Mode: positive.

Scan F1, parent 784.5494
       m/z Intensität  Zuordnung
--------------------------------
   124.999          7 C2H6O4P+
   184.074        100 C5H15NO4P+
   185.078         32
   186.078         23
   331.262          7
   387.291         25 C25H39O3+
   388.298          9 C21H43NO3P+
   643.530         49 C41H71O5+
   644.531         27 C41H73O3P+•
   687.632         10
Ion formula probably C43H79NO9P+. Likely class: Glycerophospholipids. Observed at 602 s.

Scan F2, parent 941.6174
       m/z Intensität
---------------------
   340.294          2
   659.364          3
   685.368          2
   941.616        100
Ion formula probably C51H90O13P+. This scan alone may not settle the call. Observed at 660 s.

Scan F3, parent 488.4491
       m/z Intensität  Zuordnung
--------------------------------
   121.038          5
   121.065        100   C8H9O+
   122.068          5
   138.093         27 C8H12NO+
   488.446         31 C32H58NO2+ (precursor)
[M+H]+ of C32H57NO2; a weak lead is N-Tetracosanoyltyramine, CCCCCCCCCCCCCCCCCCCCCCCC(=O)NCCc1ccc(O)cc1 or something close to it. Likely class: Phenols. Observed at 646 s.
Chance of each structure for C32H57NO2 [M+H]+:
0.68 N-Tetracosanoyltyramine, CCCCCCCCCCCCCCCCCCCCCCCC(=O)NCCc1ccc(O)cc1
0.32 something else

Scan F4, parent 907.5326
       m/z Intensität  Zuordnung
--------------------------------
   553.221        100 C33H30N4NaO3+
   554.224         33
   555.227          8
   597.212         10 C34H30N4NaO5+
   598.213          4
   628.231          4
   629.235         49
   630.241         18
   631.241          4
   907.533         37 C55H72N4NaO6+ (precursor)
Ion formula probably C55H72N4NaO6+. Observed at 773 s.
Chance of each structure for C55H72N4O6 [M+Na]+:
0.13 Pheophytin-b, C=Cc1c(C)c2cc3nc(c4c5[nH]c(cc6nc(cc1[nH]2)C(C=O)=C6CC)c(C)c5C(=O)C4C(=O)OC)C(CCC(=O)OCC=C(C)CCCC(C)CCCC(C)CCCC(C)C)C3C
0.87 something else

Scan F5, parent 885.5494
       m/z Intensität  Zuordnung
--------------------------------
   547.234         70 C33H31N4O4+
   548.237         20
   549.244          4
   579.262          5 C34H35N4O5+
   606.249         24 C35H34N4O6+•
   607.254        100 C35H35N4O6+
   608.256         37
   609.264          6
   858.573          3
   885.550         57 C55H73N4O6+ (precursor)
C55H73N4O6+; most likely C55H72N4O6 as [M+H]+. No structure assigned. Likely class: Tetrapyrroles and derivatives. Observed at 771 s.
Chance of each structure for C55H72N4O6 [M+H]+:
0.30 C=CC1=C(C)C2=NC1=CC1=NC(=C(CC)C1=CO)C=c1[nH]c3c(c1C)C(=O)C(C(=O)OC)C=3C1=NC(=C2)C(C)C1CCC(=O)OCC=C(C)CCCC(C)CCCC(C)CCCC(C)C
0.07 C=CC1=C(C)C2=NC1=CC1=NC(=CC3=NC4=C(C5=NC(=C2)C(C)C5CCC(=O)OCC=C(C)CCCC(C)CCCC(C)CCCC(C)C)C(O)(C(=O)OC)C(=O)C4=C3C)C(CC)=C1C
0.04 C=CC1=C2C=C3N=C(C=c4[nH]c5c(c4C)C(=O)C(C(=O)OC)C=5C4=NC(=CC(=N2)C1=CO)C(C)C4CCC(=O)OCC=C(C)CCCC(C)CCCC(C)CCCC(C)C)C(CC)=C3C
0.59 something else

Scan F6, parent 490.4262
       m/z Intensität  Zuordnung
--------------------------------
    91.055          1
   119.049          3
   151.076        100 C9H11O2+
   152.079         10
   168.102         11 C9H14NO2+
   169.107          1
   490.426          3 C31H56NO3+ (precursor)
Ion formula probably C31H56NO3+. This scan alone may not settle the call. Observed at 622 s.

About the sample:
Source given for the study: food metagenome
Acquired on: maXis
Sample: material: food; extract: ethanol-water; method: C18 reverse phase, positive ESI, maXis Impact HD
Data set: GFOP - Food - Plate1-26;28
Keywords: Food, Global FoodOmics, GFOP, Beverage
Accession: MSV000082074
